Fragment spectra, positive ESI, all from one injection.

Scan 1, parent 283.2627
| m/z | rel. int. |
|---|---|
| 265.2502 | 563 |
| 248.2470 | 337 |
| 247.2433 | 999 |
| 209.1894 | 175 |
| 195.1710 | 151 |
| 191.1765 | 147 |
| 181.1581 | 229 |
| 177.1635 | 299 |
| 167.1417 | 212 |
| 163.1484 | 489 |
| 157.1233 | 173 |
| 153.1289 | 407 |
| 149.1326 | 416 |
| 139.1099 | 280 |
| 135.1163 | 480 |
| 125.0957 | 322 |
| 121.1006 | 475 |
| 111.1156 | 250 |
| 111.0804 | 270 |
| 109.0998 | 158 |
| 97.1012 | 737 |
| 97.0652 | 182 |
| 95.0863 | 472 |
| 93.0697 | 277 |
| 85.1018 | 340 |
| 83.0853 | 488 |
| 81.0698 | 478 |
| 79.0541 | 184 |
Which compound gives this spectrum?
Composition C18H35O2+; not identified further. This scan alone may not settle the call. Observed at 302 s.
Peak formulas, by exact mass: 209.1894 C14H25O+ loss of C4H10O | 181.1581 C12H21O+ loss of C6H14O | 167.1417 C11H19O+ loss of C7H16O | 149.1326 C11H17+ loss of C7H18O2 | 135.1163 C10H15+ loss of C8H20O2 | 125.0957 C8H13O+ loss of C10H22O | 121.1006 C9H13+ loss of C9H22O2 | 111.1156 C8H15+ loss of C10H20O2 | 111.0804 C7H11O+ loss of C11H24O | 97.1012 C7H13+ loss of C11H22O2 | 97.0652 C6H9O+ loss of C12H26O | 93.0697 C7H9+ loss of C11H26O2 | 85.1018 C6H13+ loss of C12H22O2 | 83.0853 C6H11+ | 81.0698 C6H9+ | 79.0541 C6H7+

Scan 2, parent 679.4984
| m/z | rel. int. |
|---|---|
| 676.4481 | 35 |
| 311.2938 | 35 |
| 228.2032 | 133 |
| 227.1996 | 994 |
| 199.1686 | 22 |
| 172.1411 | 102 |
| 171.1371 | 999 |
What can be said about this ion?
Likely CCCCCCCCCCCC(=O)OCCOCCOCCOCCOCCOCCOCCOCCOC(=O)CCCCCCC or a close isomer (C36H70O11, [M+H]+). Observed at 381 s.
Structure candidates for C36H70O11 [M+H]+, most likely first: CCCCCCCCCCCC(=O)OCCOCCOCCOCCOCCOCCOCCOCCOC(=O)CCCCCCC: 74% | not listed: 26%
Peak formulas, by exact mass: 227.1996 C14H27O2+ | 171.1371 C10H19O2+

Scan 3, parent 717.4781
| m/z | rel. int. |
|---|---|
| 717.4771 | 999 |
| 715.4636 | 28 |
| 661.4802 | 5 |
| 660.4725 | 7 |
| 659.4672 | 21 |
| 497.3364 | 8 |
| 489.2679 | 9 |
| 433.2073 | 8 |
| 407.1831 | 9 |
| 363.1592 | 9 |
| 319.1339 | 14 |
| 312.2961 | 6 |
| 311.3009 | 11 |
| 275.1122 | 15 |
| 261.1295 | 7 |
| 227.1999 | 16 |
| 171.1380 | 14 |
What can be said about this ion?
Tentative composition C36H70NaO12+. This scan alone may not settle the call. Observed at 376 s.

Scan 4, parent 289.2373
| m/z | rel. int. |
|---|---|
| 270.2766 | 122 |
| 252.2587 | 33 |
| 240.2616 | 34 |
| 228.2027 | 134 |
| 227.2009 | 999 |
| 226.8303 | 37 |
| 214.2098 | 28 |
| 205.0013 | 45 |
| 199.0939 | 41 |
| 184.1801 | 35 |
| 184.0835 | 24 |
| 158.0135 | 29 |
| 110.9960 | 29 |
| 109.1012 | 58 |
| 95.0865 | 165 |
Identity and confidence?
Candidate ion formulas, none certain: C16H33O4+ (28% of fragment height). Observed at 287 s.

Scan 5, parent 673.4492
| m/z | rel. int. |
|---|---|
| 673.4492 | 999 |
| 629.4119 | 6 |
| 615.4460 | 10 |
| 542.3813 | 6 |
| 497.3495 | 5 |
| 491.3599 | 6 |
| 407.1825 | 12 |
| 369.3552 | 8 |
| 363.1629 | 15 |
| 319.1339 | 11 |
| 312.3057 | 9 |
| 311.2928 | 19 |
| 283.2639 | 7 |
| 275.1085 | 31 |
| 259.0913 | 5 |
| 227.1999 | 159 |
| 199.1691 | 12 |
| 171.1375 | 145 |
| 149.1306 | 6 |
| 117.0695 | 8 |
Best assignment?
Tentatively CCCCCCCCCCCCCCCCCC(=O)OCCOCCOCCOCCOCCOCCOCCOCC(=O)O or a related isomer (C34H66O11, [M+Na]+). This scan alone may not settle the call. Observed at 381 s.
Structure candidates for C34H66O11 [M+Na]+, most likely first: CCCCCCCCCCCCCCCCCC(=O)OCCOCCOCCOCCOCCOCCOCCOCC(=O)O: 70% | not listed: 30%
Peak formulas, by exact mass: 673.4492 C34H66NaO11+ (precursor) | 615.4460 C34H63O9+ loss of H3NaO2 | 311.2928 C20H39O2+ | 275.1085 C10H20NaO7+ | 227.1999 C14H27O2+ | 199.1691 C12H23O2+ | 171.1375 C10H19O2+ | 117.0695 C9H9+

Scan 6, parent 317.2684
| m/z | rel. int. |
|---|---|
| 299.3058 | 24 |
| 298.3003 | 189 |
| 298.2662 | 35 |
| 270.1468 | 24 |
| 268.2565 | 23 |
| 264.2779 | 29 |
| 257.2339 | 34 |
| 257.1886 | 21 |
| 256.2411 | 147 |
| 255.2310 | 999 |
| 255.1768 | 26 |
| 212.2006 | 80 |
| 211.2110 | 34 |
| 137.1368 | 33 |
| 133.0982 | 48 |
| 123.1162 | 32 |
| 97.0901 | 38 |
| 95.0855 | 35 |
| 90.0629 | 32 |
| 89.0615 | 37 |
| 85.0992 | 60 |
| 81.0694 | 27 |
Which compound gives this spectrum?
Likely 2-(2-hydroxyethoxy)ethyl tetradecanoate, CCCCCCCCCCCCCC(=O)OCCOCCO or a close isomer (C18H36O4, [M+H]+). Class: Fatty Acyls. This scan alone may not settle the call. Observed at 333 s.
Structure candidates for C18H36O4 [M+H]+, most likely first: 2-(2-hydroxyethoxy)ethyl tetradecanoate, CCCCCCCCCCCCCC(=O)OCCOCCO: 70% | not listed: 30%
Peak formulas, by exact mass: 255.2310 C16H31O2+ loss of C2H6O2

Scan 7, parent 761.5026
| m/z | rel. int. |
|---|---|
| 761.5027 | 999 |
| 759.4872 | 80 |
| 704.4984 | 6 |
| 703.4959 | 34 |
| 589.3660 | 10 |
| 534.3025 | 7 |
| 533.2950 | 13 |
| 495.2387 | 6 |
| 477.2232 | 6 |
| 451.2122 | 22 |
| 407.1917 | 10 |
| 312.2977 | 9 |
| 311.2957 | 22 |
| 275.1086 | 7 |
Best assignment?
Tentative composition C38H74NaO13+. Observed at 371 s.

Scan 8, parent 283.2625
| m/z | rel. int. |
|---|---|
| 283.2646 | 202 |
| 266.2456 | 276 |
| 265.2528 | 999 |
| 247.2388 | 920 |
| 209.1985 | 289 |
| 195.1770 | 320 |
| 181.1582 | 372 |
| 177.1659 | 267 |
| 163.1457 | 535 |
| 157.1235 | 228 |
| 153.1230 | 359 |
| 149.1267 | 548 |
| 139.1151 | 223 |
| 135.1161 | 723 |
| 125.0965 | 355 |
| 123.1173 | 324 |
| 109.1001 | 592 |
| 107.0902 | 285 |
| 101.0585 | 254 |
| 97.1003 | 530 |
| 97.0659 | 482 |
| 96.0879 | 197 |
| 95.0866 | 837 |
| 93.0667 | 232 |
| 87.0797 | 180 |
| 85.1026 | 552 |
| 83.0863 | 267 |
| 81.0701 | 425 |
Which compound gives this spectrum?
Composition C18H35O2+; not identified further. Observed at 399 s.

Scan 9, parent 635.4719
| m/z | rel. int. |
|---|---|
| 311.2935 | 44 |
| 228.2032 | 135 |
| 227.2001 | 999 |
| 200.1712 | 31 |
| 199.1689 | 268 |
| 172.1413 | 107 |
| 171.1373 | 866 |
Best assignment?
Tentatively CCCCCCCCCCCC(=O)OCCOCCOCCOCCOCCOCCOCCOC(=O)CCCCCCC or a related isomer (C34H66O10, [M+H]+). Observed at 388 s.
Structure candidates for C34H66O10 [M+H]+, most likely first: CCCCCCCCCCCC(=O)OCCOCCOCCOCCOCCOCCOCCOC(=O)CCCCCCC: 69% | not listed: 31%
Peak formulas, by exact mass: 311.2935 C20H39O2+ | 227.2001 C14H27O2+ | 199.1689 C12H23O2+ | 171.1373 C10H19O2+

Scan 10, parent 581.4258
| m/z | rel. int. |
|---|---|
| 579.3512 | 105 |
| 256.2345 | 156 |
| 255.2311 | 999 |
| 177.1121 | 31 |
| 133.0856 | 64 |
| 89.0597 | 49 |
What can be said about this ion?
Tentatively CCCCCCCCCCCCCC(=O)OCCOCCOCCOCCOCCOCCOCCOCCO or a related isomer (C30H60O10, [M+H]+). Observed at 303 s.
Structure candidates for C30H60O10 [M+H]+, most likely first: CCCCCCCCCCCCCC(=O)OCCOCCOCCOCCOCCOCCOCCOCCO: 68% | not listed: 32%
Peak formulas, by exact mass: 255.2311 C16H31O2+ | 133.0856 C6H13O3+ | 89.0597 C4H9O2+

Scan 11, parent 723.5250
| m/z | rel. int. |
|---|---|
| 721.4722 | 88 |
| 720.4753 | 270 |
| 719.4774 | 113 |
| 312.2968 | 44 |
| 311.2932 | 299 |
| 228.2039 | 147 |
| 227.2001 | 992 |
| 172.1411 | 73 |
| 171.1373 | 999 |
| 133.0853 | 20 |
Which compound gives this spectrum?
Tentatively CCCCCCCCCCCC(=O)OCCOCCOCCOCCOCCOCCOCCOCCOCCOC(=O)CCCCCCC or a related isomer (C38H74O12, [M+H]+). Observed at 375 s.
Structure candidates for C38H74O12 [M+H]+, most likely first: CCCCCCCCCCCC(=O)OCCOCCOCCOCCOCCOCCOCCOCCOCCOC(=O)CCCCCCC: 67% | not listed: 33%
Peak formulas, by exact mass: 311.2932 C20H39O2+ | 227.2001 C14H27O2+ | 171.1373 C10H19O2+

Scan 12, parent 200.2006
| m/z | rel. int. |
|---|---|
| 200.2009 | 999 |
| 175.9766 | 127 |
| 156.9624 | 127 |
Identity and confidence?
Tentative composition C12H26NO+. This scan alone may not settle the call. Observed at 323 s.

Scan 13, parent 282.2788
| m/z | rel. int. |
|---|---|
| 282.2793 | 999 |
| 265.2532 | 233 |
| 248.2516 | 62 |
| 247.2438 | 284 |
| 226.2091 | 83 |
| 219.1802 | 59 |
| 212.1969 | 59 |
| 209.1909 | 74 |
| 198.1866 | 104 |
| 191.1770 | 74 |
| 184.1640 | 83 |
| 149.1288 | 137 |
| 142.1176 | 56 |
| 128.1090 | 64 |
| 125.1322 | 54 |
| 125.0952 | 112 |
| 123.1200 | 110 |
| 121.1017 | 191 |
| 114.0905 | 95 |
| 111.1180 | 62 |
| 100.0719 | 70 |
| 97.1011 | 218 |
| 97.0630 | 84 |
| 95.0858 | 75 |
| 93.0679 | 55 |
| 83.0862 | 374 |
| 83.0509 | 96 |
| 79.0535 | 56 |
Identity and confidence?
Likely the lipid FA 18:1 amide (C18H35NO, [M+H]+). Observed at 357 s.

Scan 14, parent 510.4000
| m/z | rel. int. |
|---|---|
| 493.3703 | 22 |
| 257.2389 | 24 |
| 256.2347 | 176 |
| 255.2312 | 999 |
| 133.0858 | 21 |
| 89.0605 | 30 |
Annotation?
Tentatively CCCCCCCCCCCCCC(=O)OCCOCCOCCOCCOCCOCCO or a related isomer (C26H52O8, [M+NH4]+). Class: Fatty Acyls. Observed at 310 s.
Structure candidates for C26H52O8 [M+NH4]+, most likely first: CCCCCCCCCCCCCC(=O)OCCOCCOCCOCCOCCOCCO: 59% | not listed: 41%
Peak formulas, by exact mass: 255.2312 C16H31O2+

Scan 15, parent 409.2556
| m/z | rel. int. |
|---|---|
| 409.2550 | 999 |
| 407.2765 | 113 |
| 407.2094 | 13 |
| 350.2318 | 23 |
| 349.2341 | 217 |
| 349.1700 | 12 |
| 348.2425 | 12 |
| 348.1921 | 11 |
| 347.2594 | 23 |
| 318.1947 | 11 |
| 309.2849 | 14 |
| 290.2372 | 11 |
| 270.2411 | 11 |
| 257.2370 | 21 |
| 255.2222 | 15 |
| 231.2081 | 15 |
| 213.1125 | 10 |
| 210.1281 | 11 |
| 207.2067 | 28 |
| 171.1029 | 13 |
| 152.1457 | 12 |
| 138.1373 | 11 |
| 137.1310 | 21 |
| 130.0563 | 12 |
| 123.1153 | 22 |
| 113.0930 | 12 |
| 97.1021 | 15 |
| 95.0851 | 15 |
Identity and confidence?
Tentative composition C21H38NaO6+. Observed at 315 s.
Peak formulas, by exact mass: 409.2550 C21H38NaO6+ (precursor) | 349.2341 C19H34NaO4+ loss of C2H4O2 | 213.1125 C11H17O4+ loss of C10H21NaO2 | 95.0851 C7H11+

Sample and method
Sample origin: Homo sapiens
Acquired on: maXis
Material: feces (swab extract)
Extract: 90% ethanol-water
Data set: AMG Veg 500 09222016
MassIVE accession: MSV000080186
